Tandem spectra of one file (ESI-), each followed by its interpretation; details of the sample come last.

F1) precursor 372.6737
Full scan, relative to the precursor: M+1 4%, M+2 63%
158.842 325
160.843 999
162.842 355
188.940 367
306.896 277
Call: Reads as inorganic or metal-containing ion. This scan alone may not settle the call. Retention 312 s.

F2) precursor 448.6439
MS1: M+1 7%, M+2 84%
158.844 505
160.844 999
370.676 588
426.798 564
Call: Reads as inorganic or metal-containing ion. This scan alone may not settle the call. Retention 314 s.

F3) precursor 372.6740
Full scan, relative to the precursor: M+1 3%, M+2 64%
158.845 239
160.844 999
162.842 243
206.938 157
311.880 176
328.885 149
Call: Reads as inorganic or metal-containing ion. This scan alone may not settle the call. Retention 314 s.

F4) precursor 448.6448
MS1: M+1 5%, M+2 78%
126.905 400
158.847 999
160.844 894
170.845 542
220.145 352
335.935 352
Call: Reads as inorganic or metal-containing ion. This scan alone may not settle the call. Retention 316 s.

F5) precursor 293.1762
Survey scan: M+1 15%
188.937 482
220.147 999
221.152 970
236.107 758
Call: [M-H]- of C17H26O4; a weak lead is CC(C)(C)C1=CC(O)(CCC(=O)O)C=C(C(C)(C)C)C1=O or something close to it. Retention 317 s.
Peak formulas, by exact mass: 220.147 C14H20O2-•; 236.107 C13H16O4-•
Possible structures for C17H26O4 [M-H]- (probability): CC(C)(C)C1=CC(O)(CCC(=O)O)C=C(C(C)(C)C)C1=O (43%); 2-(3,5-ditert-butyl-4-hydroxyphenoxy)propanoic acid, CC(Oc1cc(C(C)(C)C)c(O)c(C(C)(C)C)c1)C(=O)O (10%); none of these (47%)

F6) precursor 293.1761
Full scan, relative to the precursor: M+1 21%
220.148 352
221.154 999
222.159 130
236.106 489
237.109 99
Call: [M-H]- of C17H26O4; a weak lead is CC(C)(C)C1=CC(O)(CCC(=O)O)C=C(C(C)(C)C)C1=O or something close to it. Retention 318 s.
Peak formulas, by exact mass: 220.148 C14H20O2-•; 221.154 C14H21O2- (loss of C3H4O2); 236.106 C13H16O4-•
Possible structures for C17H26O4 [M-H]- (probability): CC(C)(C)C1=CC(O)(CCC(=O)O)C=C(C(C)(C)C)C1=O (44%); 2-(3,5-ditert-butyl-4-hydroxyphenoxy)propanoic acid, CC(Oc1cc(C(C)(C)C)c(O)c(C(C)(C)C)c1)C(=O)O (10%); none of these (46%)

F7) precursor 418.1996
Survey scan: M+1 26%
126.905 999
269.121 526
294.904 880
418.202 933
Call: Composition C22H24N7O2-; not identified further. This scan alone may not settle the call. Much of the strong signal is not assigned to this ion. Retention 318 s.

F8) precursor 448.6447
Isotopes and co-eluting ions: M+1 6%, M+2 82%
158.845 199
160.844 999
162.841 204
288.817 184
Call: Reads as inorganic or metal-containing ion. Retention 318 s.

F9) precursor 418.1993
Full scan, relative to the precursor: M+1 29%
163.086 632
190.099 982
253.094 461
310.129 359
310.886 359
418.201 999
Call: Likely formula C22H25N7O2 ([M-H]-, ion C22H24N7O2-). This scan alone may not settle the call. Retention 319 s.
Peak formulas, by exact mass: 163.086 C7H9N5-•; 190.099 C10H12N3O-; 418.201 C22H24N7O2- precursor
Possible structures for C22H25N7O2 [M-H]- (probability): Cn1cc(-c2[nH]c3cc(NC(=O)C(N)C4CCCCC4)cc4c3c2C=NNC4=O)cn1 (28%); none of these (72%)

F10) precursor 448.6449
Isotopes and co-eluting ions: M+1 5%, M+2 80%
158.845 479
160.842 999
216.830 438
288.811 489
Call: Reads as inorganic or metal-containing ion. This scan alone may not settle the call. Retention 319 s.

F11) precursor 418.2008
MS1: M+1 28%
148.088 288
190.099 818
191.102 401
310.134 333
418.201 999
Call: Ion formula probably C22H24N7O2-. Retention 321 s.
Peak formulas, by exact mass: 148.088 C8H10N3-; 190.099 C10H12N3O-; 418.201 C22H24N7O2- precursor
Possible structures for C22H25N7O2 [M-H]- (probability): Cn1cc(-c2[nH]c3cc(NC(=O)C(N)C4CCCCC4)cc4c3c2C=NNC4=O)cn1 (34%); none of these (66%)

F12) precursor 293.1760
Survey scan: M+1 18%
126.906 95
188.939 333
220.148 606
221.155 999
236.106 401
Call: [M-H]- of C17H26O4; a weak lead is CC(C)(C)C1=CC(O)(CCC(=O)O)C=C(C(C)(C)C)C1=O or something close to it. Retention 322 s.
Peak formulas, by exact mass: 220.148 C14H20O2-•; 221.155 C14H21O2- (loss of C3H4O2); 236.106 C13H16O4-•
Possible structures for C17H26O4 [M-H]- (probability): CC(C)(C)C1=CC(O)(CCC(=O)O)C=C(C(C)(C)C)C1=O (43%); 2-(3,5-ditert-butyl-4-hydroxyphenoxy)propanoic acid, CC(Oc1cc(C(C)(C)C)c(O)c(C(C)(C)C)c1)C(=O)O (10%); none of these (47%)

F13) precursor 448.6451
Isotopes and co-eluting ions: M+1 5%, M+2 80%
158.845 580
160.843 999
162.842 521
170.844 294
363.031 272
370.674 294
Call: Reads as inorganic or metal-containing ion. Retention 322 s.

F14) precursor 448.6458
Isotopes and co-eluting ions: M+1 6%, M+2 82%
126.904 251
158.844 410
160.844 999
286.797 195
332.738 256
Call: Reads as inorganic or metal-containing ion. Retention 324 s.

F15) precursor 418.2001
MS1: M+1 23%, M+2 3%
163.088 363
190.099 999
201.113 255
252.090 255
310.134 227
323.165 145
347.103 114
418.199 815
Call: Likely formula C22H25N7O2 ([M-H]-, ion C22H24N7O2-). Retention 325 s.
Peak formulas, by exact mass: 163.088 C9H11N2O-; 190.099 C10H12N3O-; 252.090 C13H10N5O- (loss of C9H14N2O); 323.165 C19H21N3O2-•; 418.199 C22H24N7O2- precursor

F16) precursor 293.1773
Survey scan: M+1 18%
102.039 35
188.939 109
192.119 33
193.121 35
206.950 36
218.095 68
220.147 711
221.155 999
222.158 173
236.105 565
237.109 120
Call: [M-H]- of C17H26O4; a weak lead is CC(C)(C)C1=CC(O)(CCC(=O)O)C=C(C(C)(C)C)C1=O or something close to it. Retention 326 s.
Peak formulas, by exact mass: 220.147 C14H20O2-•; 221.155 C14H21O2- (loss of C3H4O2); 236.105 C13H16O4-•
Possible structures for C17H26O4 [M-H]- (probability): CC(C)(C)C1=CC(O)(CCC(=O)O)C=C(C(C)(C)C)C1=O (43%); 2-(3,5-ditert-butyl-4-hydroxyphenoxy)propanoic acid, CC(Oc1cc(C(C)(C)C)c(O)c(C(C)(C)C)c1)C(=O)O (10%); none of these (47%)

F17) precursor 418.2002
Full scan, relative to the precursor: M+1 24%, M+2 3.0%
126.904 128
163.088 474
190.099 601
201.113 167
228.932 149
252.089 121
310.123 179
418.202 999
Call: Likely formula C22H25N7O2 ([M-H]-, ion C22H24N7O2-). Retention 326 s.
Peak formulas, by exact mass: 163.088 C9H11N2O-; 190.099 C10H12N3O-; 252.089 C13H10N5O- (loss of C9H14N2O); 310.123 C20H14N4-•; 418.202 C22H24N7O2- precursor

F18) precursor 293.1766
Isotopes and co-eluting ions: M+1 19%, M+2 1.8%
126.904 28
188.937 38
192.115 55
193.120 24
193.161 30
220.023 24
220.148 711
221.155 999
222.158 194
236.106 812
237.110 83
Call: Composition C17H25O4-; not identified further. This scan alone may not settle the call. Retention 328 s.
Peak formulas, by exact mass: 221.155 C14H21O2- (loss of C3H4O2); 236.106 C13H16O4-•

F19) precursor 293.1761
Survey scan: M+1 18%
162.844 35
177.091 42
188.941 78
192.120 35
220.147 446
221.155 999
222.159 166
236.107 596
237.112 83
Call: [M-H]- of C17H26O4; a weak lead is CC(C)(C)C1=CC(O)(CCC(=O)O)C=C(C(C)(C)C)C1=O or something close to it. Retention 331 s.
Peak formulas, by exact mass: 220.147 C14H20O2-•; 221.155 C14H21O2- (loss of C3H4O2)
Possible structures for C17H26O4 [M-H]- (probability): CC(C)(C)C1=CC(O)(CCC(=O)O)C=C(C(C)(C)C)C1=O (44%); 2-(3,5-ditert-butyl-4-hydroxyphenoxy)propanoic acid, CC(Oc1cc(C(C)(C)C)c(O)c(C(C)(C)C)c1)C(=O)O (10%); none of these (46%)

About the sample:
Organism: Asparagopsis taxiformis
Instrument: Bruker timsTOF
Preparation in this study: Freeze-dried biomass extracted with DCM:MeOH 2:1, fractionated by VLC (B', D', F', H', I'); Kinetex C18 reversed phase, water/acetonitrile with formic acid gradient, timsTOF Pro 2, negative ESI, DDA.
Material: gametophyte thalli
Time: Spring
Sampling year: 2023
Run details: temp: 22; site: Bat galim
Study: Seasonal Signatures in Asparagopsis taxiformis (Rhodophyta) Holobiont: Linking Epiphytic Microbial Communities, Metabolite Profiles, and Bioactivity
